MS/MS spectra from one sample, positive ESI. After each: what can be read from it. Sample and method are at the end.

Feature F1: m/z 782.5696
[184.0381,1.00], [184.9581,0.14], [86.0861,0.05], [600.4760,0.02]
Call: Likely the lipid PC 36:4 (C44H80NO8P, [M+H]+). Estimated probability 0.72. It comes off at 48.9 min.
Annotated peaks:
184.0381 C11H6NO2+

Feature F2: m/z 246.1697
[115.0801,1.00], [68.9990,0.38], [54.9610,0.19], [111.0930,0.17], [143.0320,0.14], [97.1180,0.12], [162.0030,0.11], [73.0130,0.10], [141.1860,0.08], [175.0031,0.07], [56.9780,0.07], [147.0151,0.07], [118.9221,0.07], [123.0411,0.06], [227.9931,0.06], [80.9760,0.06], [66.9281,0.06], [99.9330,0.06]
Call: Best ion formula, uncertain: C12H24NO4+. Some main peaks are unassigned, so the spectrum may be mixed. It comes off at 48.9 min.

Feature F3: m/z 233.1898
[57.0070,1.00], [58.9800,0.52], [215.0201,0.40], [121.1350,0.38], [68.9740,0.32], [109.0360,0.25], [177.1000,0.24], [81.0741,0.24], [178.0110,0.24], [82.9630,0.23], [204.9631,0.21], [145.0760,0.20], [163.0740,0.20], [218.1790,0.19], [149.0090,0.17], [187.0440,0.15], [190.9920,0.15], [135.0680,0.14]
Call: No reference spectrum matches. No confident formula. It comes off at 49.0 min.

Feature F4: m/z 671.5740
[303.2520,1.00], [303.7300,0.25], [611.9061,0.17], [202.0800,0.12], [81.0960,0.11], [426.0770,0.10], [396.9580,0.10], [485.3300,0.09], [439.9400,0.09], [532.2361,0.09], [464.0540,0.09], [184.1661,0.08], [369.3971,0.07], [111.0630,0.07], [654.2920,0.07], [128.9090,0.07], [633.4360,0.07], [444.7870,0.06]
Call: Best ion formula, uncertain: C45H76NaO2+. Another ion of the same compound would help confirm this. It comes off at 49.0 min.

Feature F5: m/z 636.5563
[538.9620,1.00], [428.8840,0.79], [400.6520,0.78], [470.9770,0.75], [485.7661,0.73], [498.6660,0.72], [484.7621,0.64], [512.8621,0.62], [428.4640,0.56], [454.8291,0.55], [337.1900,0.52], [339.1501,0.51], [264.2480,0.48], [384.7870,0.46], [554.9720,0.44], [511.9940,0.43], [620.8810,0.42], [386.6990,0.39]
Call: Reads as inorganic or metal-containing ion. Estimated probability 0.65. It comes off at 49.0 min.

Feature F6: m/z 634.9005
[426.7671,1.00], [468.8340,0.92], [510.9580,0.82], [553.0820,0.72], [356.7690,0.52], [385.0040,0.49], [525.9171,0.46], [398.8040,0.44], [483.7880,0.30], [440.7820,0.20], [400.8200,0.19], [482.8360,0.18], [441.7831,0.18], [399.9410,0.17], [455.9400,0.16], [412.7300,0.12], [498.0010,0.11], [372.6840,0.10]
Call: Reads as inorganic or metal-containing ion. Estimated probability 0.65. It comes off at 49.0 min.

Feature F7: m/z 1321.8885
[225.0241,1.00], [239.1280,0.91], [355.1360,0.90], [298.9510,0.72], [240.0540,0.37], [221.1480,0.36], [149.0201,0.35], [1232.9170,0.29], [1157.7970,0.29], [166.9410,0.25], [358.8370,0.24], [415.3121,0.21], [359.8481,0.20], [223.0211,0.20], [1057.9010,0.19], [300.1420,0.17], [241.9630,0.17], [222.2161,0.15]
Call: Best ion formula, uncertain: C66H121N12O13S+. Likely class: Peptidomimetics. Estimated probability 0.54. It comes off at 49.0 min.
Ranked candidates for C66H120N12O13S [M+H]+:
34% CC=CCC(C)C(O)C1C(=O)NC(CC)C(=O)N(C)C(SCCN(C)C)C(=O)N(C)C(CC(C)(C)O)C(=O)NC(C(C)C)C(=O)N(C)C(CC(C)C)C(=O)NC(C)C(=O)NC(C)C(=O)N(C)C(CC(C)C)C(=O)N(C)C(CC(C)C)C(=O)N(C)C(C(C)C)C(=O)N1C
66% something else
Annotated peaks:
1232.9170 C64H120N12O11+•

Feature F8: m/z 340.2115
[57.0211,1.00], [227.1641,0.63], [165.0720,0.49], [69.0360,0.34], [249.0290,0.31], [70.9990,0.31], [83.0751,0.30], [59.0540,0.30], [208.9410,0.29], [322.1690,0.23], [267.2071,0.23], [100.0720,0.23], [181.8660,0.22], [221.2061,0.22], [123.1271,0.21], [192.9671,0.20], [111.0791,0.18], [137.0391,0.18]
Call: Best ion formula, uncertain: C18H30NO5+. It comes off at 49.0 min.

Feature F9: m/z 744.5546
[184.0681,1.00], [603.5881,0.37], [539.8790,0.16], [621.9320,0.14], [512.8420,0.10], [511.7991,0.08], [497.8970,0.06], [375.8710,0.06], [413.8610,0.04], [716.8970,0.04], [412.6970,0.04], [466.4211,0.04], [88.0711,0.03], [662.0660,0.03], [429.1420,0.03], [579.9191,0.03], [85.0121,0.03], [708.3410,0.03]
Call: Best ion formula, uncertain: C41H79NO8P+. Some main peaks are unassigned, so the spectrum may be mixed. It comes off at 49.1 min.

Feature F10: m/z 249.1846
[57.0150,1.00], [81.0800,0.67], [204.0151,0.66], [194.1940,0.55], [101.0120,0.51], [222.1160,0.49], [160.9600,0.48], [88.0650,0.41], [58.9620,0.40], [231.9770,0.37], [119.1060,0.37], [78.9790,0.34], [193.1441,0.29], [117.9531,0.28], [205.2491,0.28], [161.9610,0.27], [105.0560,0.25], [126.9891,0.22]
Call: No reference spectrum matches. No confident formula. It comes off at 49.1 min.

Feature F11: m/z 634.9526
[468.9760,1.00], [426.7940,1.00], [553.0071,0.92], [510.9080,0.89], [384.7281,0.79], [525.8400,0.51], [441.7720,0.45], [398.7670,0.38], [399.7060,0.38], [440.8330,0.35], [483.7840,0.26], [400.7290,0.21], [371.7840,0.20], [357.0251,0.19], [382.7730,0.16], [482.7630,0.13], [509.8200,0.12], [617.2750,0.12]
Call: Reads as inorganic or metal-containing ion. Estimated probability 0.65. It comes off at 49.1 min.

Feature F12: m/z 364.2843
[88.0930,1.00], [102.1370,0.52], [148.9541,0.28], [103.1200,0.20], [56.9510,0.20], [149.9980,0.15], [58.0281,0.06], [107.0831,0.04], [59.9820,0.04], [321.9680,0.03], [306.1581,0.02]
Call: Best ion formula, uncertain: C22H38NO3+. Some main peaks are unassigned, so the spectrum may be mixed. It comes off at 49.1 min.

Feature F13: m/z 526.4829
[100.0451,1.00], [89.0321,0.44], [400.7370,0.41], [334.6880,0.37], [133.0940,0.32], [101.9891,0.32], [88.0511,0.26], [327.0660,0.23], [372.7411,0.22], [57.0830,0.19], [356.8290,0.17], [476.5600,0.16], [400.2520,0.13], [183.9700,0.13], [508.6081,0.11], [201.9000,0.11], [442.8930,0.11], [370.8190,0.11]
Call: Best ion formula, uncertain: C32H64NO4+. Some main peaks are unassigned, so the spectrum may be mixed. It comes off at 49.1 min.

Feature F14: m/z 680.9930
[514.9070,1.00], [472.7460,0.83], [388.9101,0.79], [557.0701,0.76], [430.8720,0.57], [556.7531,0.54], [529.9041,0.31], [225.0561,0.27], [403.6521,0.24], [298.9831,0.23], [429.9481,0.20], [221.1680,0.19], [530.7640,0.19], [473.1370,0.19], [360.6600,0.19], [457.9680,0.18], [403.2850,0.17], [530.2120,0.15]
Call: Reads as inorganic or metal-containing ion. Estimated probability 0.65. It comes off at 49.1 min.

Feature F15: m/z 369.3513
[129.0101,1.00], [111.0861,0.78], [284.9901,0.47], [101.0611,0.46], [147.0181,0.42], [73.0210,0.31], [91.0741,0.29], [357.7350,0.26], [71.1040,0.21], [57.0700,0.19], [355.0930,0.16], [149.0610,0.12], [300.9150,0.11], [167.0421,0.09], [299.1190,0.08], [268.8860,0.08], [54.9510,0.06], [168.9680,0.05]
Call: Best ion formula, uncertain: C27H45+. Possibly formed in the source. Some main peaks are unassigned, so the spectrum may be mixed. It comes off at 49.1 min.

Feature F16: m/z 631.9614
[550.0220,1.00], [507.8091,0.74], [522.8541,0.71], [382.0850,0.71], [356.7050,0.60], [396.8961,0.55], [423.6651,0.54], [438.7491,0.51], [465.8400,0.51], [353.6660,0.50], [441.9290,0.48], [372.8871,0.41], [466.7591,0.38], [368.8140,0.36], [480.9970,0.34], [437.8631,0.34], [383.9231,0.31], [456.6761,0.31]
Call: Reads as inorganic or metal-containing ion. Estimated probability 0.65. It comes off at 49.1 min.

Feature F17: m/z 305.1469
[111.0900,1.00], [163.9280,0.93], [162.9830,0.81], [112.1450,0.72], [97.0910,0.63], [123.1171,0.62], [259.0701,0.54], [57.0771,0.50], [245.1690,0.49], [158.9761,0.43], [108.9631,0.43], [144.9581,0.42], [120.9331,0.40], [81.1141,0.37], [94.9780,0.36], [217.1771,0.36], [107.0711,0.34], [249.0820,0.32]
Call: Best ion formula, uncertain: C14H22N2NaO4+. Another ion of the same compound would help confirm this. Some main peaks are unassigned, so the spectrum may be mixed. It comes off at 49.1 min.

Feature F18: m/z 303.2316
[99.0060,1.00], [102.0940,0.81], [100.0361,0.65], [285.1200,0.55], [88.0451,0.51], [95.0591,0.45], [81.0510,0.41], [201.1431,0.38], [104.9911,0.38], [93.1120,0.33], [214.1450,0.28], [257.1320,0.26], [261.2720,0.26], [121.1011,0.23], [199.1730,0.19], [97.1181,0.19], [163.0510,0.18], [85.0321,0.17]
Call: Best ion formula, uncertain: C20H31O2+. Some main peaks are unassigned, so the spectrum may be mixed. It comes off at 49.1 min.

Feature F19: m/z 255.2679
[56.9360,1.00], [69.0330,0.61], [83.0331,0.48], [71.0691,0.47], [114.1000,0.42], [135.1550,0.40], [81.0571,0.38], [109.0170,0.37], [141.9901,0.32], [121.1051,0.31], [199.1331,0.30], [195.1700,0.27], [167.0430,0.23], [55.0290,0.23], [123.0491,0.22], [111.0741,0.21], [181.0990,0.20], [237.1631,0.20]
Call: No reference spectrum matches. No confident formula. It comes off at 49.2 min.

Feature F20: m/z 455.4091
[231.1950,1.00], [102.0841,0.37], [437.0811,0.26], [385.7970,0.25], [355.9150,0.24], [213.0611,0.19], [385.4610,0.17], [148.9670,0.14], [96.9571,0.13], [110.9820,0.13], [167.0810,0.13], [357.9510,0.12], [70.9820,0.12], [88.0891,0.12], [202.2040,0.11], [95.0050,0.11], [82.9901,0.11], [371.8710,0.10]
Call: Best ion formula, uncertain: C28H55O4+. It comes off at 49.2 min.

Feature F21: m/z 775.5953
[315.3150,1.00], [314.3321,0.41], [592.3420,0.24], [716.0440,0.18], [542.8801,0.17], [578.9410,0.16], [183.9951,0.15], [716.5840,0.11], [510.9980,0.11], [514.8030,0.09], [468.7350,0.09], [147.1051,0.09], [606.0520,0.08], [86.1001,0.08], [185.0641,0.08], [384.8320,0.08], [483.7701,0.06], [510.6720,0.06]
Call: Best ion formula, uncertain: C42H84N2O8P+. It comes off at 49.2 min.

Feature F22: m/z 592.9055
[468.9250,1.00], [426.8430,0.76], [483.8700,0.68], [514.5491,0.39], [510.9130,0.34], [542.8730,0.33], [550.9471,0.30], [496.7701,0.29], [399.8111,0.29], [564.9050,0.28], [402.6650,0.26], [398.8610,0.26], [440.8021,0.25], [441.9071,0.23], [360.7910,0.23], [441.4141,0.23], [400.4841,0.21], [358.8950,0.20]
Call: Reads as inorganic or metal-containing ion. Estimated probability 0.65. It comes off at 49.2 min.

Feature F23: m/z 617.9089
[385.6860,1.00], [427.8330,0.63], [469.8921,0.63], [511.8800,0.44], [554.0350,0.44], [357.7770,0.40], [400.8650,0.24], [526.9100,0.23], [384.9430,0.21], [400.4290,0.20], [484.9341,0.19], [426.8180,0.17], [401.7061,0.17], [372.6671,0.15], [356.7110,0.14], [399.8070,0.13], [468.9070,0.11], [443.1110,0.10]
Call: Reads as inorganic or metal-containing ion. Estimated probability 0.65. It comes off at 49.2 min.

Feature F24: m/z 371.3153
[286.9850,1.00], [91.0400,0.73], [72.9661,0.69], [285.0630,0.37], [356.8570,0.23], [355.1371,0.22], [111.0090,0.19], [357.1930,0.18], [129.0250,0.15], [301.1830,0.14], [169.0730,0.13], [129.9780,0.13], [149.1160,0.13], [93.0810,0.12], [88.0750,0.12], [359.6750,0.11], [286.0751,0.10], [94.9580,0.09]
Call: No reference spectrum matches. No confident formula. It comes off at 49.2 min.

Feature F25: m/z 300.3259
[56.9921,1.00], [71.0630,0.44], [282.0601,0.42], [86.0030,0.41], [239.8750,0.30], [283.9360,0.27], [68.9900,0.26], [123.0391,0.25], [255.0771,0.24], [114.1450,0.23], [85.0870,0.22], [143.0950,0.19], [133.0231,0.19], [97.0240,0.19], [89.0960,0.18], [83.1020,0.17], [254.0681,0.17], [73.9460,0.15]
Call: Best ion formula, uncertain: C19H42NO+. Some main peaks are unassigned, so the spectrum may be mixed. It comes off at 49.2 min.

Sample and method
Organism or sample type: Homo sapiens
MS platform: Orbitrap Eclipse
Material: plasma (NIST SRM 1950 reference material)
Method: MS/MS in quadrupole linear ion trap
Dataset: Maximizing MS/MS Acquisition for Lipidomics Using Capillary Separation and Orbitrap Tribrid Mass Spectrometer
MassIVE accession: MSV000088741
